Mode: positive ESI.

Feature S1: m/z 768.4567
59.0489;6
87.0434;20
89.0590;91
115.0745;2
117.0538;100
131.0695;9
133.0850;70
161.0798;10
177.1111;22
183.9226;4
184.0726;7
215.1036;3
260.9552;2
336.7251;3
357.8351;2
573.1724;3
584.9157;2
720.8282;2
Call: Tentatively COC(=O)COCCOCCOCCOCCOCCOCCOCCOCCOCCOCCOCCOCCOCCOCCOCCO (C33H66O18, [M+NH4]+). Class: Carboxylic acids and derivatives. Retention 5.1 min.
Peak formulas, by exact mass: 59.0489 C3H7O+; 87.0434 C4H7O2+; 89.0590 C4H9O2+; 117.0538 C5H9O3+; 131.0695 C6H11O3+; 133.0850 C6H13O3+; 161.0798 C7H13O4+; 177.1111 C8H17O4+
Structure candidates for C33H66O18 [M+NH4]+, most likely first: COC(=O)COCCOCCOCCOCCOCCOCCOCCOCCOCCOCCOCCOCCOCCOCCOCCO 51%; O=C(O)CCOCCOCCOCCOCCOCCOCCOCCOCCOCCOCCOCCOCCOCCOCCOCCO 9%; not listed 40%

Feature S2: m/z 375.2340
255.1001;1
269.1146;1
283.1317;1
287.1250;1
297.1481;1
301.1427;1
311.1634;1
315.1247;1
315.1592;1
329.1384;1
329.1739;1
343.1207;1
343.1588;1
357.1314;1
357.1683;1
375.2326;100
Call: Ion formula C17H36NaO7+; adduct and structure open. Another ion of the same compound would help confirm this. Retention 5.2 min.

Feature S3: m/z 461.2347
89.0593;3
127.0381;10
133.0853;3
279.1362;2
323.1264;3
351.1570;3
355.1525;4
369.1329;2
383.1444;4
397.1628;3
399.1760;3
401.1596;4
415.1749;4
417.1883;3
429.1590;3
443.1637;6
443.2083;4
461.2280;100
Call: Small ions: 133.0853 C6H13O3+, 127.0381 C6H7O3+, 89.0593 C4H9O2+. Commonly read as 133.0853 (polyethylene glycol unit), 89.0593 (polyethylene glycol unit), though other structures fit. Formula: undetermined. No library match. Retention 5.2 min.

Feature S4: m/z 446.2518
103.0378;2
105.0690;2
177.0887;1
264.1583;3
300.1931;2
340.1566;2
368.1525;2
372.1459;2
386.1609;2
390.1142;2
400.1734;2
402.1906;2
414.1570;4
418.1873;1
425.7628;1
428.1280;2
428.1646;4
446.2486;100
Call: Losses from the precursor: C6H10O4 to 300.1931. Small ions: 105.0690 C8H9+, 103.0378 C4H7O3+. Formula: undetermined. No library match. Retention 5.2 min.

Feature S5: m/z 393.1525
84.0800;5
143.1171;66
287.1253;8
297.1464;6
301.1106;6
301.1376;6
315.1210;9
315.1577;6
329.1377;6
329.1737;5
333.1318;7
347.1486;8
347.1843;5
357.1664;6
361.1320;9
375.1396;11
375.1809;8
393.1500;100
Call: Best ion formula, uncertain: C20H25O8+. Retention 5.2 min.

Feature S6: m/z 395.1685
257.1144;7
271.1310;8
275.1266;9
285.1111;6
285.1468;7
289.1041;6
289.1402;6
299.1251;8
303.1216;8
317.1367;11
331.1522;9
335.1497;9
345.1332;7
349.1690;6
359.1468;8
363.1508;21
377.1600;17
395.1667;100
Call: Likely formula C20H26O8 ([M+H]+, ion C20H27O8+). Retention 5.2 min.
Peak formulas, by exact mass: 271.1310 C17H19O3+; 275.1266 C16H19O4+; 285.1111 C17H17O4+; 285.1468 C18H21O3+; 289.1041 C16H17O5+; 299.1251 C18H19O4+; 303.1216 C17H19O5+; 317.1367 C18H21O5+; 331.1522 C19H23O5+; 359.1468 C20H23O6+; 395.1667 precursor

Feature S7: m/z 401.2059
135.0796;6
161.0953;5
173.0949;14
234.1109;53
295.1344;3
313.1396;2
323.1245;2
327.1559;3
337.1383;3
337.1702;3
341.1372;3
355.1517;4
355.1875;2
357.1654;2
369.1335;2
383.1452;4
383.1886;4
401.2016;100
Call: Small ions: 135.0796 C9H11O+. Candidate ion formulas, none certain: C22H29N2O5+, score 0.47. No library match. Retention 5.3 min.

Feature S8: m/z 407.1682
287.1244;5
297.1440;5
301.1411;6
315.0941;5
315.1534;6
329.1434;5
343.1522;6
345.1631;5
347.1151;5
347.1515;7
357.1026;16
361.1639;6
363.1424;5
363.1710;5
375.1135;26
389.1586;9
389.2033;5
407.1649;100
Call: Likely formula C21H26O8 ([M+H]+, ion C21H27O8+). Retention 5.3 min.

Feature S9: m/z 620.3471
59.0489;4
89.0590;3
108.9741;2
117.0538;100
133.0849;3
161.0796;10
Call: Tentatively COC(=O)COCCOCCOCCOCCOCCOCCOCCOCCOCCOCCOCC(=O)OC (C26H50O15, [M+NH4]+). Class: Carboxylic acids and derivatives. Retention 5.3 min.
Peak formulas, by exact mass: 59.0489 C3H7O+; 117.0538 C5H9O3+; 161.0796 C7H13O4+
Structure candidates for C26H50O15 [M+NH4]+, most likely first: COC(=O)COCCOCCOCCOCCOCCOCCOCCOCCOCCOCCOCC(=O)OC 61%; O=C(O)CCOCCOCCOCCOCCOCCOCCOCCOCCOCCOCCOCCC(=O)O 4%; not listed 35%

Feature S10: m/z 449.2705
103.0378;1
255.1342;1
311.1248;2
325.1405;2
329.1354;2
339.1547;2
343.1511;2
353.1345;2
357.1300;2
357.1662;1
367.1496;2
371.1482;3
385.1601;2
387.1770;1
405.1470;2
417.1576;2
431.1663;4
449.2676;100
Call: Ion formula C20H42NaO9+; adduct and structure open. Another ion of the same compound would help confirm this. Retention 5.3 min.

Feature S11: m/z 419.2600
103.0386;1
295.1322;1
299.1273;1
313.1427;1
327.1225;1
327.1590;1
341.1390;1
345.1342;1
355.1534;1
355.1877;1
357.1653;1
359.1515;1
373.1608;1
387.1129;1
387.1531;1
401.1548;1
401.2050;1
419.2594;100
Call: Ion formula C19H40NaO8+; adduct and structure open. Another ion of the same compound would help confirm this. Retention 5.3 min.

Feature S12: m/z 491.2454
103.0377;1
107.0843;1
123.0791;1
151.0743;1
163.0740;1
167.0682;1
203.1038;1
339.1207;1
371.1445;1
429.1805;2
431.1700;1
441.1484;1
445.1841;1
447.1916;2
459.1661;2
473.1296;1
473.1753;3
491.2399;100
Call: Small ions: 151.0743 C9H11O2+, 123.0791 C8H11O+, 107.0843 C8H11+, 103.0377 C4H7O3+. Formula: undetermined. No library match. Retention 5.4 min.

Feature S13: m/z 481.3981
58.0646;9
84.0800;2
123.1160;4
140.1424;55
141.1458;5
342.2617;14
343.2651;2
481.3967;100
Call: Likely formula C28H52N2O4 ([M+H]+, ion C28H53N2O4+). Class: Fatty Acyls. Retention 5.4 min.
Peak formulas, by exact mass: 58.0646 C3H8N+; 123.1160 C9H15+; 140.1424 C9H18N+; 342.2617 C19H36NO4+; 481.3967 precursor
Structure candidates for C28H52N2O4 [M+H]+, most likely first: Bis(2,2,6,6-tetramethyl-4-piperidyl)sebacate, CC1(C)CC(OC(=O)CCCCCCCCC(=O)OC2CC(C)(C)NC(C)(C)C2)CC(C)(C)N1 30%; CCCCCCCC(C(=O)OC1CC(C)(C)NC(C)(C)C1)C(=O)OC1CC(C)(C)NC(C)(C)C1 4%; not listed 66%

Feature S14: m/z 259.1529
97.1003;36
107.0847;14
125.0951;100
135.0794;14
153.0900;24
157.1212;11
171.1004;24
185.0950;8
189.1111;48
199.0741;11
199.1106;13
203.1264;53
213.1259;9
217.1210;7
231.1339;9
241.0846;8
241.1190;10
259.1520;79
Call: Likely formula C13H22O5 ([M+H]+, ion C13H23O5+). Retention 5.5 min.
Peak formulas, by exact mass: 97.1003 C7H13+; 107.0847 C8H11+; 125.0951 C8H13O+; 135.0794 C9H11O+; 153.0900 C9H13O2+; 157.1212 C9H17O2+; 171.1004 C9H15O3+; 189.1111 C9H17O4+; 203.1264 C10H19O4+; 259.1520 precursor

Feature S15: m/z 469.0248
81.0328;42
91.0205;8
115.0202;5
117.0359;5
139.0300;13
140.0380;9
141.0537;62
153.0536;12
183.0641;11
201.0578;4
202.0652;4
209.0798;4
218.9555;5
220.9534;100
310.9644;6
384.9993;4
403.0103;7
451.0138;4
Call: Small ions: 153.0536 C8H9O3+, 141.0537 C7H9O3+, 81.0328 C5H5O+. Formula: undetermined. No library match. Retention 5.6 min.

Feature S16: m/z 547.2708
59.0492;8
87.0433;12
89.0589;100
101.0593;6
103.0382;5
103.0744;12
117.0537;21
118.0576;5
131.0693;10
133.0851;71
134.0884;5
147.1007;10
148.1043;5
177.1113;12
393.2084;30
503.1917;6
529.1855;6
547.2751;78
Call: Small ions: 147.1007 C7H15O3+, 133.0851 C6H13O3+, 131.0693 C6H11O3+, 117.0537 C5H9O3+, 103.0744 C5H11O2+, 101.0593 C5H9O2+, 89.0589 C4H9O2+, 87.0433 C4H7O2+, 59.0492 C3H7O+. Commonly read as 133.0851 (polyethylene glycol unit), 89.0589 (polyethylene glycol unit), though other structures fit. Candidate ion formulas, none certain: C24H44NaO12+, score 0.24. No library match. Retention 5.6 min.

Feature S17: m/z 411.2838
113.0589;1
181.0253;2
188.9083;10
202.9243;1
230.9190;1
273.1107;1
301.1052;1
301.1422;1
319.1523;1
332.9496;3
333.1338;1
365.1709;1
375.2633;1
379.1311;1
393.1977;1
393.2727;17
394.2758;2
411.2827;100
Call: Likely formula C22H38N2O5 ([M+H]+, ion C22H39N2O5+). This scan alone may not settle the call. Retention 5.8 min.
Peak formulas, by exact mass: 113.0589 C6H9O2+; 393.2727 C22H37N2O4+; 411.2827 precursor

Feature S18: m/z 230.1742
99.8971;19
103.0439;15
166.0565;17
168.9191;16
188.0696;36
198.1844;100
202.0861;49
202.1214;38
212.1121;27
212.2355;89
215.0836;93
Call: Ion formula C12H24NO3+; adduct and structure open. Retention 5.8 min.

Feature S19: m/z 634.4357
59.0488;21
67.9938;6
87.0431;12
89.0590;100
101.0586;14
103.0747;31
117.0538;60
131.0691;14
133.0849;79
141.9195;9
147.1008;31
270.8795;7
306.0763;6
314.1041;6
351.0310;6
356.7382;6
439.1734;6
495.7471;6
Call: Likely formula C29H60O13 ([M+NH4]+, ion C29H64NO13+). Class: Organooxygen compounds. Retention 5.8 min.
Peak formulas, by exact mass: 59.0488 C3H7O+; 87.0431 C4H7O2+; 89.0590 C4H9O2+; 101.0586 C5H9O2+; 103.0747 C5H11O2+; 117.0538 C5H9O3+; 131.0691 C6H11O3+; 133.0849 C6H13O3+; 147.1008 C7H15O3+
Structure candidates for C29H60O13 [M+NH4]+, most likely first: CCCCOCCOCCOCCOCCOCCOCCOCCOCCOCCOCCOCCOCCOC 13%; not listed 87%

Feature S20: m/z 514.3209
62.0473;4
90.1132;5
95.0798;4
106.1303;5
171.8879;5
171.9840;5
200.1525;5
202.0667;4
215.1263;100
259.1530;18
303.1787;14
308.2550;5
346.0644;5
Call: Likely formula C23H44O11 ([M+NH4]+, ion C23H48NO11+). This scan alone may not settle the call. Retention 5.8 min.
Peak formulas, by exact mass: 215.1263 C11H19O4+; 259.1530 C13H23O5+

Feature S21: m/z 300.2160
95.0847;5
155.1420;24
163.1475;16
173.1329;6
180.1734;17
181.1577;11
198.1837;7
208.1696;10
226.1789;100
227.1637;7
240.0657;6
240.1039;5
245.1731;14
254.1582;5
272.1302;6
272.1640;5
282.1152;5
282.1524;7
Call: Likely formula C16H29NO4 ([M+H]+, ion C16H30NO4+). Retention 5.8 min.
Peak formulas, by exact mass: 95.0847 C7H11+; 155.1420 C10H19O+; 163.1475 C12H19+; 180.1734 C12H22N+; 181.1577 C12H21O+; 198.1837 C12H24NO+; 226.1789 C13H24NO2+; 245.1731 C13H25O4+

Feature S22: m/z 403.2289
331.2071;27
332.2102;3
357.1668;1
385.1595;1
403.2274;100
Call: Ion formula C18H36NaO8+; adduct and structure open. This scan alone may not settle the call. Retention 5.9 min.
Peak formulas, by exact mass: 331.2071 C15H32NaO6+; 403.2274 precursor

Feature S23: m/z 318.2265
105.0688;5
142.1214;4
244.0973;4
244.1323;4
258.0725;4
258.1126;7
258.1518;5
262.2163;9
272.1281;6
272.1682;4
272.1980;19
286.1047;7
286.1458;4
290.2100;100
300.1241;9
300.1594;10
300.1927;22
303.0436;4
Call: Ion formula C16H32NO5+; adduct and structure open. This scan alone may not settle the call. Retention 6.0 min.

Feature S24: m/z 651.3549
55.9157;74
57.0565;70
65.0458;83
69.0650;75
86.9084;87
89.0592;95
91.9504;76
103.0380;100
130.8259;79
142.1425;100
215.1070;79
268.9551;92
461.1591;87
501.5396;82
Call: Best ion formula, uncertain: C29H56NaO14+. Another ion of the same compound would help confirm this. Retention 6.1 min.

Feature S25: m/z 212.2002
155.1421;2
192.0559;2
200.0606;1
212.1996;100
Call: Best ion formula, uncertain: C13H26NO+. This spectrum alone may not be enough to confirm it. Retention 6.2 min.

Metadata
Source given for the study: environmental samples
Acquired on: LTQ Orbitrap Elite
Study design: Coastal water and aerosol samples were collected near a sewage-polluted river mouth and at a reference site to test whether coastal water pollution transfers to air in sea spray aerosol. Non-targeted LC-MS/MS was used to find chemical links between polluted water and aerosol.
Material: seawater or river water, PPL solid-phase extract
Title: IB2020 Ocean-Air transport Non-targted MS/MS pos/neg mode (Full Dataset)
